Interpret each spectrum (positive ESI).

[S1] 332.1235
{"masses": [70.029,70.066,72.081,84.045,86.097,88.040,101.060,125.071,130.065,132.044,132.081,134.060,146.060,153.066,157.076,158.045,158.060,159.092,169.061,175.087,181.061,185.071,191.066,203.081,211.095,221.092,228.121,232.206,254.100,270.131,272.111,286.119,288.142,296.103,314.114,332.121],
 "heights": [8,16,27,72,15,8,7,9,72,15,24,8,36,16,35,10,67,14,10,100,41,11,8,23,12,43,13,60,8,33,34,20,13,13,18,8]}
Likely formula C16H17N3O5 ([M+H]+, ion C16H18N3O5+). Estimated probability 0.76. Eluted at 9.2 min.
Peaks: 332.121: C16H18N3O5+ (precursor); 314.114: C16H16N3O4+ (loss of H2O); 296.103: C16H14N3O3+ (loss of 2 H2O); 286.119: C15H16N3O3+ (loss of CH2O2); 221.092: C11H13N2O3+; 211.095: C9H13N3O3+•; 203.081: C11H11N2O2+; 191.066: C6H11N2O5+; 185.071: C11H9N2O+; 181.061: C8H9N2O3+; 175.087: C10H11N2O+; 169.061: C7H9N2O3+; 159.092: C10H11N2+; 158.060: C10H8NO+; 158.045: C6H8NO4+; 157.076: C10H9N2+; 153.066: C7H9N2O2+; 146.060: C9H8NO+; 134.060: C8H8NO+; 132.081: C9H10N+; 132.044: C8H6NO+; 130.065: C9H8N+; 125.071: C6H9N2O+; 101.060: C5H9O2+; 88.040: C3H6NO2+; 86.097: C5H12N+; 84.045: C4H6NO+; 72.081: C4H10N+; 70.066: C4H8N+; 70.029: C3H4NO+

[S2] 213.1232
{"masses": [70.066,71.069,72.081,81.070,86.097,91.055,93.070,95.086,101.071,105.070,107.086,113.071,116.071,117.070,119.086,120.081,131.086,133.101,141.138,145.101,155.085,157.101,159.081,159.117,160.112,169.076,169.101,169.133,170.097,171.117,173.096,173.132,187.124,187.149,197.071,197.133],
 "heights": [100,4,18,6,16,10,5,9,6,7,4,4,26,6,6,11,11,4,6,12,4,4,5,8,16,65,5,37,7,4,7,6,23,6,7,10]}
Likely formula C10H16N2O3 ([M+H]+, ion C10H17N2O3+). Likely class: Carboxylic acids and derivatives. Estimated probability 0.74. Eluted at 9.2 min.
Peaks: 169.133: C9H17N2O+ (loss of CO2); 141.138: C8H17N2+ (loss of C2O3); 120.081: C8H10N+ (loss of C2H7NO3); 119.086: C9H11+ (loss of CH6N2O3); 117.070: C9H9+ (loss of CH8N2O3); 116.071: C5H10NO2+ (loss of C5H7NO); 107.086: C8H11+; 105.070: C8H9+; 101.071: C4H9N2O+; 95.086: C7H11+; 93.070: C7H9+; 91.055: C7H7+; 86.097: C5H12N+; 81.070: C6H9+; 72.081: C4H10N+; 70.066: C4H8N+
Structure candidates for C10H16N2O3 [M+H]+, most likely first: 0.10 Butabarbital, CCC(C)C1(CC)C(=O)N=C(O)NC1=O; 0.03 Pro-Pro, O=C(O)C1CCCN1C(=O)C1CCCN1; 0.87 something else

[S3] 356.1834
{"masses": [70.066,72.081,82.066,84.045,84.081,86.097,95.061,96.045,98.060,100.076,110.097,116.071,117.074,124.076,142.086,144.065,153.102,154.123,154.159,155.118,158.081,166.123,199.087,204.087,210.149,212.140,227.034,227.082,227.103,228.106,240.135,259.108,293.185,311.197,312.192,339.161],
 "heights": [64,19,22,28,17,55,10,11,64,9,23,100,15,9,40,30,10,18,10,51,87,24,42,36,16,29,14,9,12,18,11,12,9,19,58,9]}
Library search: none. Candidate ion formulas, none certain: C14H31NO7P+ 0.51. Assuming C14H31NO7P+: fragment formulas: 210.149 C12H20NO2+, 166.123 C10H16NO+, 158.081 C7H12NO3+, 154.159 C10H20N+, 154.123 C9H16NO+, 144.065 C6H10NO3+, 142.086 C7H12NO2+, 124.076 C7H10NO+, 116.071 C5H10NO2+, 110.097 C7H12N+, 100.076 C5H10NO+, 98.060 C5H8NO+, 96.045 C5H6NO+, 86.097 C5H12N+, 84.081 C5H10N+, 84.045 C4H6NO+, 82.066 C5H8N+, 72.081 C4H10N+, 70.066 C4H8N+. Eluted at 9.3 min.

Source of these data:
Species named by the depositors: Streptomyces
Mass spectrometer: Q Exactive
Extract: methanol
Medium: SY
Genotype: wild type
Data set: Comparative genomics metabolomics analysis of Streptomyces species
